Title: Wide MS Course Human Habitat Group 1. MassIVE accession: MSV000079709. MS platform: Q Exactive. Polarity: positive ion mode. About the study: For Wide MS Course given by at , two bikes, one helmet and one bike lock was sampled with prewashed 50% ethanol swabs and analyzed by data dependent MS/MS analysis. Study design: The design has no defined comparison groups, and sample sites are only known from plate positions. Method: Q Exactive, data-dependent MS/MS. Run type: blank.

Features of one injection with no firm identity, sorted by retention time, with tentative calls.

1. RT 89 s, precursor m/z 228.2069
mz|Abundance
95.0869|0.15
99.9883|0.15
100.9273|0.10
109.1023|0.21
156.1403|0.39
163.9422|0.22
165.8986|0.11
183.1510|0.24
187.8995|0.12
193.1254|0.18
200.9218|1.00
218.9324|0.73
Ion formula probably C12H26N3O+. This spectrum alone may not be enough to confirm it.

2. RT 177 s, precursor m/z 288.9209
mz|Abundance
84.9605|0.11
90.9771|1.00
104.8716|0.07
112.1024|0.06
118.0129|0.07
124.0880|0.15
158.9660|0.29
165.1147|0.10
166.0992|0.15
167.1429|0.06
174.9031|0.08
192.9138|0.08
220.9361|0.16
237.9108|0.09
Likely inorganic or metal-containing ion. Confidence 0.80.

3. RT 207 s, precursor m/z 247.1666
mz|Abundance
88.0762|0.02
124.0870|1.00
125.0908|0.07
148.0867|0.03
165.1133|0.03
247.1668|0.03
Ion formula probably C12H19N6+. Confidence 0.74.
Annotated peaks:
  247.1668 C12H19N6+ (precursor)
  124.0870 C6H10N3+

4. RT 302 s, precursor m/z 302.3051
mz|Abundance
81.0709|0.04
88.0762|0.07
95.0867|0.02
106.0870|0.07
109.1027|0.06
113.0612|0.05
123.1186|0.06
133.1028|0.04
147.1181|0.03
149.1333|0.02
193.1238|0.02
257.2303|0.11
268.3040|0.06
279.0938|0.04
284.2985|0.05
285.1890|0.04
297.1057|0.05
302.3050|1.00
The ion is C18H40NO2+.

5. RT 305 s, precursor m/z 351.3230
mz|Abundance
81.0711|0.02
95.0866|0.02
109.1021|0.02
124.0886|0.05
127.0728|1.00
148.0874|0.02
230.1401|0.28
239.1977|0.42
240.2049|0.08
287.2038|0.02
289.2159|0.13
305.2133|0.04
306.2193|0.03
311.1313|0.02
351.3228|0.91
Not annotated.

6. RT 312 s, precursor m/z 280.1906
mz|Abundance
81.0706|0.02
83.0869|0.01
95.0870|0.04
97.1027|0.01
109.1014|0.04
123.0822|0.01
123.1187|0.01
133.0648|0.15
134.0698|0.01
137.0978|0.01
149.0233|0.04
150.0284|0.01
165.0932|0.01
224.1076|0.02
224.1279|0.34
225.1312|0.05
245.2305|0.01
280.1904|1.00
The ion is C16H26NO3+. A better scan would help confirm this. Confidence 0.97.
Annotated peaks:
  280.1904 C16H26NO3+ (precursor)
  224.1279 C12H18NO3+
  149.0233 C8H5O3+
  133.0648 C9H9O+
  109.1014 C8H13+
  81.0706 C6H9+

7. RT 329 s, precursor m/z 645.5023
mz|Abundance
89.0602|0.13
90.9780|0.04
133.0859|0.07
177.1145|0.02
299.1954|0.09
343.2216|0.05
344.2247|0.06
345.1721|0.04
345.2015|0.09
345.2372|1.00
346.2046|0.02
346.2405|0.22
By mass alone: 133.0859 C6H13O3+, 89.0602 C4H9O2+.

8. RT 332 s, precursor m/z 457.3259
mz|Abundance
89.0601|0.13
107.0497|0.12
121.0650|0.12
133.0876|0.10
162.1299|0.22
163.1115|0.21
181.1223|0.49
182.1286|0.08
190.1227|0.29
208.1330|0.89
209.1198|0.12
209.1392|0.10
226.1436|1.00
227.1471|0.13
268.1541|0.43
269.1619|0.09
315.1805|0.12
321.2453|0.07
By mass alone: 121.0650 C8H9O+, 107.0497 C7H7O+, 89.0601 C4H9O2+. Tentative formulas, best first: C24H45N2O6+ (score 0.11, explains 68%).

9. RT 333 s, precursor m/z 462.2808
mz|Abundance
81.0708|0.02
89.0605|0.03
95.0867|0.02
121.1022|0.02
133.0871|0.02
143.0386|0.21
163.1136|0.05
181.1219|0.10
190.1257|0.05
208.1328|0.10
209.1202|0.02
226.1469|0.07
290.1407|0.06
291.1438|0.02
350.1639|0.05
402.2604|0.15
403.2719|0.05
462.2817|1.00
Mass differences fit C2H4O2 to 402.2604. By mass alone: 89.0605 C4H9O2+.

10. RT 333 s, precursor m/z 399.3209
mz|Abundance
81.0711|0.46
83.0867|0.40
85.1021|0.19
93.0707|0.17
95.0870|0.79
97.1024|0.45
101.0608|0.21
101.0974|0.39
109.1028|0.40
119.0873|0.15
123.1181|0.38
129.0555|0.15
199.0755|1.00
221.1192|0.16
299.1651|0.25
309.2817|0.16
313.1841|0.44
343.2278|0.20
By mass alone: 129.0555 C6H9O3+, 93.0707 C7H9+.

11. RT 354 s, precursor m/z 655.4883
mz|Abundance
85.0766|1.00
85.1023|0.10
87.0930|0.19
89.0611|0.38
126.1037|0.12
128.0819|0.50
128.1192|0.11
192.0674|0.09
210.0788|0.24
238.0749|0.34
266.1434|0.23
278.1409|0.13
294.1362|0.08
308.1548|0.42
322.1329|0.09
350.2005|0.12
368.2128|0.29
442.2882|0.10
By mass alone: 128.0819 C5H10N3O+, 85.0766 C4H9N2+.

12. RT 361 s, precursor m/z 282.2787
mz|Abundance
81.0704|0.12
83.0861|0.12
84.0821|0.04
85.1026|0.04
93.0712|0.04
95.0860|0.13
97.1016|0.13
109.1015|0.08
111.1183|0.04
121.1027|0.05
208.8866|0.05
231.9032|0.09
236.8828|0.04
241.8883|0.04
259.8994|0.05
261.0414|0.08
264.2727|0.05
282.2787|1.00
The ion is C18H36NO+. May be an in-source fragment.

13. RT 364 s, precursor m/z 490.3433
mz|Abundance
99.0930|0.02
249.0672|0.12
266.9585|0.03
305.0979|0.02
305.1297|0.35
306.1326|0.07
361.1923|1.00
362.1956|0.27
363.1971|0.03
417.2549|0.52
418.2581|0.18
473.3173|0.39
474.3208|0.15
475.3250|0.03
Ion formula probably C29H49NO3P+. This ion alone may not settle the call.

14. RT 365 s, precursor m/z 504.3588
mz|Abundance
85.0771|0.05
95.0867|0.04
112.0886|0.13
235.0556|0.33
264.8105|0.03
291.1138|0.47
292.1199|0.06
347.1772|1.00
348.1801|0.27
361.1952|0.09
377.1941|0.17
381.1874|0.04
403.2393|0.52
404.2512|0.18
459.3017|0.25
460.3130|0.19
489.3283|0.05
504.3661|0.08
Mass differences fit C2H7N to 459.3017. Tentative formulas, best first: C32H46N3O2+ (score 0.09, explains 52%).

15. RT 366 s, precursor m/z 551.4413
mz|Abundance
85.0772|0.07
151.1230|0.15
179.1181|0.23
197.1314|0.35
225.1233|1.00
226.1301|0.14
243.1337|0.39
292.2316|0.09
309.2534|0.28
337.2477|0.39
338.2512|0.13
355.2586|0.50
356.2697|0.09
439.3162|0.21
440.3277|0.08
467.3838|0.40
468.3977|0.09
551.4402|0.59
Ion formula probably C32H59N2O5+.

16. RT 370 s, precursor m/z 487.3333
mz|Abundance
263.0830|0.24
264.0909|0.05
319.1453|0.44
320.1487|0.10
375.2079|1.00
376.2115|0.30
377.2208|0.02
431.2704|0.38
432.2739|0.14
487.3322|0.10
C30H48O3P+; most likely C30H47O3P as [M+H]+. No structure assigned.

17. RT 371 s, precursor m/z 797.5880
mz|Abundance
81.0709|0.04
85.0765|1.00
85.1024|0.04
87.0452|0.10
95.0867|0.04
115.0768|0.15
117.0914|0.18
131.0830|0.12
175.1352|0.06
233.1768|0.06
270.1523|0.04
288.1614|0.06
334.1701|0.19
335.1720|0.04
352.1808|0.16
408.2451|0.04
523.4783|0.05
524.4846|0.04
By mass alone: 117.0914 C6H13O2+, 85.0765 C4H9N2+.

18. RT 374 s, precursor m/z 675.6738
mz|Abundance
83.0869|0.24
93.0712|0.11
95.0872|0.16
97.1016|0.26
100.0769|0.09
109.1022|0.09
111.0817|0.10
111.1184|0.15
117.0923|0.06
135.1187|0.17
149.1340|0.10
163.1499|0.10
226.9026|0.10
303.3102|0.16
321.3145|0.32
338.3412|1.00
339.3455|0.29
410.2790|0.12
Ion formula probably C44H87N2O2+. This ion alone may not settle the call.

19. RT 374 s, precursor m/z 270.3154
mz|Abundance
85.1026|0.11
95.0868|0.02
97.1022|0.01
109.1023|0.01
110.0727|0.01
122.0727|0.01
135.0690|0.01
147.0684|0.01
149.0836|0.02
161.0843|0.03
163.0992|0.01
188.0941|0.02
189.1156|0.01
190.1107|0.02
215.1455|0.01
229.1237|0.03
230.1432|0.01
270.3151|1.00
The ion is C18H40N+.

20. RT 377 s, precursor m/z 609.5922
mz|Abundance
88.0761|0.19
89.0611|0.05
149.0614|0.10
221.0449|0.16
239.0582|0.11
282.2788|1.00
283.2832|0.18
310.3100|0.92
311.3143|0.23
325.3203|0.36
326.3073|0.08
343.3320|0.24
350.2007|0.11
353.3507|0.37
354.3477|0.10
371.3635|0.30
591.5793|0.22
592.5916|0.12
C38H77N2O3+; most likely C38H76N2O3 as [M+H]+. No structure assigned.

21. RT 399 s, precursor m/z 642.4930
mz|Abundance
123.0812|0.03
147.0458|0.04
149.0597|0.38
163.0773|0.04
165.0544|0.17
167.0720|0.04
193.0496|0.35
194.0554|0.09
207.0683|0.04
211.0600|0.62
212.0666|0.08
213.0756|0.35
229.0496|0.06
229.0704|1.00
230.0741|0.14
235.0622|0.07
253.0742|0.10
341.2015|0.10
Ion formula probably C36H68NO8+. Confidence 0.67.
Candidates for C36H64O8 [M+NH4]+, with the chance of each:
  CC(C)CCCCCCCCCCOC(=O)C1CC(C(=O)O)C(C(=O)O)CC1C(=O)OCCCCCCCCCCC(C)C: 0.11
  other: 0.89
Annotated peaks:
  229.0704 C10H13O6+
  229.0496 C13H9O4+
  213.0756 C10H13O5+
  211.0600 C10H11O5+
  193.0496 C10H9O4+
  165.0544 C9H9O3+
  149.0597 C9H9O2+

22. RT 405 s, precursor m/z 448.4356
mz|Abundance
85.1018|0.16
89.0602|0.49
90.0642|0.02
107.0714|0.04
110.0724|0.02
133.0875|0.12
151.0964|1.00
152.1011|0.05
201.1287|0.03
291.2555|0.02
C26H58NO4+; most likely C26H54O4 as [M+NH4]+. No structure assigned. Likely class: Organooxygen compounds. Confidence 0.90.
Candidates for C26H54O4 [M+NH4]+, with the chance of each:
  2-[2-(2-icosoxyethoxy)ethoxy]ethanol, CCCCCCCCCCCCCCCCCCCCOCCOCCOCCO: 0.30
  1-[2-[2-(2-decoxyethoxy)ethoxy]ethoxy]decane, CCCCCCCCCCOCCOCCOCCOCCCCCCCCCC: 0.30
  CC(C)CCCC(C)CCCC(C)CCCC(C)CCOCCOCCOCCO: 0.05
  CC(C)CCCC(C)CCOCCOCCOCCOCCC(C)CCCC(C)C: 0.04
  other: 0.31
Annotated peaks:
  151.0964 C6H15O4+
  85.1018 C6H13+

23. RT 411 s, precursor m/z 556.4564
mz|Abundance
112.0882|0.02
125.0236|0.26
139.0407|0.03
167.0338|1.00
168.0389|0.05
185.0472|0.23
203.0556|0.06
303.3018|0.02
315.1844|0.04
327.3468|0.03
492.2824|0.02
Ion formula probably C32H62NO6+. Confidence 0.67.
Annotated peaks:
  203.0556 C8H11O6+
  167.0338 C8H7O4+
  125.0236 C6H5O3+

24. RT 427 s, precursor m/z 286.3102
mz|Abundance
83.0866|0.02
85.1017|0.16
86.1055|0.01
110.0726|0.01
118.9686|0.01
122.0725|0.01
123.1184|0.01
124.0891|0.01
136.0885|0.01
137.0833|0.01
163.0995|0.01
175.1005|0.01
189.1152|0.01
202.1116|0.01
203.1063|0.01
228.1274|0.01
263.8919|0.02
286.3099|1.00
Ion formula probably C18H40NO+. Confidence 0.61.
Annotated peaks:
  286.3099 C18H40NO+ (precursor)
  85.1017 C6H13+
  83.0866 C6H11+
